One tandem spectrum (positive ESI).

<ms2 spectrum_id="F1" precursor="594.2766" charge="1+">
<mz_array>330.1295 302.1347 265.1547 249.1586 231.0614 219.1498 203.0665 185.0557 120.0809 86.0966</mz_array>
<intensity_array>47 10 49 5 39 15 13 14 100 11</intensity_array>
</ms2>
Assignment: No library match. Formula: undetermined. By mass alone: 120.0809 C8H10N+, 86.0966 C5H12N+. tR 2.5 min.

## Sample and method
Source: Bacillus subtilis
Acquired on: Q Exactive
Title: Bacillus-Fungus interaction IV
